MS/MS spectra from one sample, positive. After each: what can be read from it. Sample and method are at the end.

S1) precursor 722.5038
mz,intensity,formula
57.071,124,C4H9+
71.086,268,C5H11+
85.102,160,C6H13+
87.045,203,C4H7O2+
89.060,999,C4H9O2+
121.065,65,C8H9O+
131.070,109,C6H11O3+
133.086,817,C6H13O3+
165.091,105,C10H13O2+
175.097,68,C8H15O4+
177.112,282,C8H17O4+
247.206,189,C17H27O+
291.232,392,C19H31O2+
306.279,71,C20H36NO+
-> Tentatively CCCCCCCCCc1ccc(OCCOCCOCCOCCOCCOCCOCCOCCOCCOCCOCCO)cc1 or a related isomer (C37H68O12, [M+NH4]+). Observed at 8.4 min.
Candidates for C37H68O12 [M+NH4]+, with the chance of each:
CCCCCCCCCc1ccc(OCCOCCOCCOCCOCCOCCOCCOCCOCCOCCOCCO)cc1 (37%)
CCCCCCC(C)(C)c1ccc(OCCOCCOCCOCCOCCOCCOCCOCCOCCOCCOCCO)cc1 (11%)
CCC(C)CCC(CC)c1ccc(OCCOCCOCCOCCOCCOCCOCCOCCOCCOCCOCCO)cc1 (6%)
something else (46%)

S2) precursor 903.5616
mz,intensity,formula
503.244,238,
521.255,158,
537.250,502,C32H33N4O4+
538.257,570,
547.234,87,C33H31N4O4+
565.244,502,C33H33N4O5+
566.248,49,
581.276,165,C34H37N4O5+
606.245,104,C35H34N4O6+•
607.255,328,C35H35N4O6+
624.257,95,
625.265,999,C35H37N4O7+
885.552,220,C55H73N4O6+ (loss of H2O)
903.562,385,C55H75N4O7+ (precursor)
-> Tentatively C=Cc1c(C)c2cc3nc(c4c5nc(cc6[nH]c(cc1[nH]2)c(C)c6CC)C(C)=C5C(=O)OC4(O)C(=O)OC)C(CCC(=O)OCC=C(C)CCCC(C)CCCC(C)CCCC(C)C)C3C or a related isomer (C55H74N4O7, [M+H]+). Observed at 8.1 min.
Candidates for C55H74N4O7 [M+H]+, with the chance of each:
C=Cc1c(C)c2cc3nc(c4c5nc(cc6[nH]c(cc1[nH]2)c(C)c6CC)C(C)=C5C(=O)OC4(O)C(=O)OC)C(CCC(=O)OCC=C(C)CCCC(C)CCCC(C)CCCC(C)C)C3C (63%)
something else (37%)

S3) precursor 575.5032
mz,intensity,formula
57.071,238,C4H9+
67.055,217,C5H7+
69.071,166,C5H9+
71.086,216,C5H11+
81.070,340,C6H9+
83.086,239,C6H11+
85.102,142,C6H13+
95.086,392,C7H11+
97.102,148,C7H13+
109.101,241,C8H13+
121.101,90,C9H13+
123.117,143,C9H15+
263.237,83,C18H31O+
575.504,999,C37H67O4+ (precursor)
-> Ion C37H67O4+, likely [M+H-H2O]+ of C37H68O5; structure open. Observed at 8.4 min.

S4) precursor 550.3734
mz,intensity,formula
75.045,24,
101.060,15,
119.070,10,
131.107,57,C7H15O2+
135.080,306,C9H11O+
173.096,98,C12H13O+
175.112,36,
191.107,28,
209.117,27,
235.132,23,
253.143,42,C14H21O4+
265.180,999,C16H25O3+
309.206,117,C18H29O4+
-> [M+NH4]+ of C31H48O7; best candidate, uncertain: CCCCOCCOCC(O)COc1ccc(C(C)(C)c2ccc(OCC(O)COCCCC)cc2)cc1. Class: Benzene and substituted derivatives. Observed at 8.3 min.
Candidates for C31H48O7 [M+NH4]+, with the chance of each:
CCCCOCCOCC(O)COc1ccc(C(C)(C)c2ccc(OCC(O)COCCCC)cc2)cc1 (65%)
CC(C)COCCOCC(O)COc1ccc(C(C)(C)c2ccc(OCC(O)COCC(C)C)cc2)cc1 (in silico) (3%)
something else (32%)

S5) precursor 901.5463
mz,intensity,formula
529.223,41,
545.217,117,C33H29N4O4+
547.234,114,C33H31N4O4+
563.227,222,C33H31N4O5+
573.213,79,C34H29N4O5+
591.256,122,
605.239,416,C35H33N4O6+
607.254,116,C35H35N4O6+
622.239,126,
623.249,992,C35H35N4O7+
823.516,50,C53H67N4O4+ (loss of C2H6O3)
873.549,50,C54H73N4O6+ (loss of CO)
883.535,170,C55H71N4O6+ (loss of H2O)
901.546,999,C55H73N4O7+ (precursor)
-> Ion formula probably C55H73N4O7+. Observed at 8.0 min.
Candidates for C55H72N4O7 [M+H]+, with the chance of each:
C=CC1=C(C)C2=NC1=CC1=NC(=C(CC)C1=CO)C=c1[nH]c3c(c1C)C(=O)C(O)(C(=O)OC)C=3C1=NC(=C2)C(C)C1CCC(=O)OCC=C(C)CCCC(C)CCCC(C)CCCC(C)C (50%)
something else (50%)

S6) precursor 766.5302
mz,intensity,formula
57.071,118,C4H9+
71.086,322,C5H11+
81.070,82,C6H9+
85.102,168,C6H13+
87.045,250,C4H7O2+
89.060,999,C4H9O2+
121.065,75,C8H9O+
131.070,99,C6H11O3+
133.086,812,C6H13O3+
175.097,79,C8H15O4+
177.112,222,C8H17O4+
247.205,228,C17H27O+
291.232,410,C19H31O2+
766.538,71,C39H76NO13+ (precursor)
-> Tentatively CCCCCCCCCc1ccc(OCCOCCOCCOCCOCCOCCOCCOCCOCCOCCOCCOCCO)cc1 or a related isomer (C39H72O13, [M+NH4]+). Observed at 8.4 min.
Candidates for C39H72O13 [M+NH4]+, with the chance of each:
CCCCCCCCCc1ccc(OCCOCCOCCOCCOCCOCCOCCOCCOCCOCCOCCOCCO)cc1 (33%)
CCCCCCC(C)(C)c1ccc(OCCOCCOCCOCCOCCOCCOCCOCCOCCOCCOCCOCCO)cc1 (4%)
something else (63%)

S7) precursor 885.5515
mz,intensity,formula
519.239,11,
546.224,20,
547.234,688,C33H31N4O4+
575.227,17,
579.260,80,C34H35N4O5+
606.246,200,C35H34N4O6+•
607.254,999,C35H35N4O6+
825.534,11,
857.557,112,C54H73N4O5+ (loss of CO)
885.551,615,C55H73N4O6+ (precursor)
-> Tentatively Pheophytin-b, C=Cc1c(C)c2cc3nc(c4c5[nH]c(cc6nc(cc1[nH]2)C(C=O)=C6CC)c(C)c5C(=O)C4C(=O)OC)C(CCC(=O)OCC=C(C)CCCC(C)CCCC(C)CCCC(C)C)C3C or a related isomer (C55H72N4O6, [M+H]+). Class: Tetrapyrroles and derivatives. Observed at 8.1 min.
Candidates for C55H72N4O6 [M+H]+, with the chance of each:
Pheophytin-b, C=Cc1c(C)c2cc3nc(c4c5[nH]c(cc6nc(cc1[nH]2)C(C=O)=C6CC)c(C)c5C(=O)C4C(=O)OC)C(CCC(=O)OCC=C(C)CCCC(C)CCCC(C)CCCC(C)C)C3C (67%)
something else (33%)

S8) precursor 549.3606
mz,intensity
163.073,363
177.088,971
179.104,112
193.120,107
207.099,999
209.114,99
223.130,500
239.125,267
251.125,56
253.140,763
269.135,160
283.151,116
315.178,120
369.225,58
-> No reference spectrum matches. Candidate ion formulas, none certain: C26H54NaO10+ (score 0.13, explains 95%). Observed at 8.4 min.

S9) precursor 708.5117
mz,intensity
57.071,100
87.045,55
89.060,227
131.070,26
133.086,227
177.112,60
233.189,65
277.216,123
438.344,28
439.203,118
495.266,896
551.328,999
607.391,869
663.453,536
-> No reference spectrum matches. No confident formula. Mass differences fit C2H7N to 663.453. Fragments with one fitting formula: 89.060 C4H9O2+, 87.045 C4H7O2+, 57.071 C4H9+. Often a marker: 89.060 (polyethylene glycol unit); isomers are possible. Observed at 8.1 min.

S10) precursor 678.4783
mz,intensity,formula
57.071,131,C4H9+
71.086,281,C5H11+
85.102,176,C6H13+
87.045,250,C4H7O2+
89.060,999,C4H9O2+
131.070,115,C6H11O3+
133.086,915,C6H13O3+
165.091,120,C10H13O2+
177.112,295,C8H17O4+
247.206,225,C17H27O+
291.232,469,C19H31O2+
335.258,74,C21H35O3+
661.454,82,C35H65O11+ (loss of NH3)
678.479,92,C35H68NO11+ (precursor)
-> Tentatively CCCCCCCCCc1ccc(OCCOCCOCCOCCOCCOCCOCCOCCOCCOCCO)cc1 or a related isomer (C35H64O11, [M+NH4]+). Observed at 8.5 min.
Candidates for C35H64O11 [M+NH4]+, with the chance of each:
CCCCCCCCCc1ccc(OCCOCCOCCOCCOCCOCCOCCOCCOCCOCCO)cc1 (18%)
CCCCCCC(C)(C)c1ccc(OCCOCCOCCOCCOCCOCCOCCOCCOCCOCCO)cc1 (14%)
CC(C)CC(C)CC(C)c1ccc(OCCOCCOCCOCCOCCOCCOCCOCCOCCOCCO)cc1 (6%)
something else (62%)

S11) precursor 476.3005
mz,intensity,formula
101.060,17,
101.097,13,
119.071,15,
135.080,128,C9H11O+
161.096,15,
173.096,100,C12H13O+
191.107,999,C12H15O2+ (piece *C(C)(C)c1ccc(OCC2CO2)cc1)
235.132,18,
253.143,20,
309.206,92,C18H29O4+ (piece *C(C)(C)c1ccc(OCC(O)COCCOCCCC)cc1)
323.164,69,
-> Likely CCCCOCCOCC(O)COc1ccc(C(C)(C)c2ccc(OCC3CO3)cc2)cc1 (C27H38O6, [M+NH4]+). Observed at 8.0 min.
Candidates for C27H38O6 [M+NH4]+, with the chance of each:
CCCCOCCOCC(O)COc1ccc(C(C)(C)c2ccc(OCC3CO3)cc2)cc1 (78%)
something else (22%)

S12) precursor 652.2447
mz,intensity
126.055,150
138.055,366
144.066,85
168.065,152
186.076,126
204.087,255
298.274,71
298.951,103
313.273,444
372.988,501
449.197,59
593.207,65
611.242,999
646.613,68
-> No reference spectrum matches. Candidate ion formulas, none certain: C27H42NO17+ (score 0.86, explains 87%). If right, neutral C27H38O17, [M+NH4]+. If C27H42NO17+: main product ions: 593.207 C25H37O16+, 372.988 C9H9O16+, 313.273 C19H37O3+, 298.274 C18H36NO2+, 204.087 C8H14NO5+, 186.076 C8H12NO4+, 168.065 C8H10NO3+. Observed at 8.5 min.

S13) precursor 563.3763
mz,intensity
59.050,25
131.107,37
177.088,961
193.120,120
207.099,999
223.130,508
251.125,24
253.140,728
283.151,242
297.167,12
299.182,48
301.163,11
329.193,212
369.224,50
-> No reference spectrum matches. Candidate ion formulas, none certain: C27H56NaO10+ (score 0.49, explains 95%). Observed at 8.4 min.

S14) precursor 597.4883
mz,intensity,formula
67.055,364,C5H7+
69.071,124,C5H9+
79.055,173,C6H7+
81.070,501,C6H9+
83.086,103,C6H11+
93.070,285,C7H9+
95.086,530,C7H11+
107.086,199,C8H11+
109.101,280,C8H13+
119.086,106,C9H11+
121.101,270,C9H13+
123.117,165,C9H15+
135.117,148,C10H15+
597.487,999,C39H65O4+ (precursor)
-> Ion formula probably C39H65O4+. Observed at 8.5 min.

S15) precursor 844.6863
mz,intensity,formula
60.045,254,C2H6NO+
95.086,53,C7H11+
245.226,61,C18H29+
262.253,355,C18H32N+
263.237,84,C18H31O+
280.264,358,C18H34NO+
298.274,174,C18H36NO2+
384.384,81,C24H50NO2+
565.246,55,
566.247,86,
628.610,57,
646.613,203,C42H80NO3+
664.623,999,C42H82NO4+
682.635,221,C42H84NO5+
-> A weak lead: HexCer 42:1;O4, C48H93NO10, [M+H]+. Observed at 8.0 min.

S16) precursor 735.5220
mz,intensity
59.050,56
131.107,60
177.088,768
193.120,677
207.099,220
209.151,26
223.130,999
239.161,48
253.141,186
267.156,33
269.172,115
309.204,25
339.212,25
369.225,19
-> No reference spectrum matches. Candidate ion formulas, none certain: C37H76NaO12+ (score 0.23, explains 100%). Fragments with one fitting formula: 131.107 C7H15O2+, 59.050 C3H7O+. Observed at 8.3 min.

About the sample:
Sample origin: Glycine max
MS platform: Orbitrap Fusion
Study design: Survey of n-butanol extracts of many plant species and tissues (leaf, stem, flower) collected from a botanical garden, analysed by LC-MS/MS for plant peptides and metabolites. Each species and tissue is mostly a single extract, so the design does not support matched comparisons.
Setting: botanical garden, adult live plants
Study: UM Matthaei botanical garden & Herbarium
Tags: Plant peptides
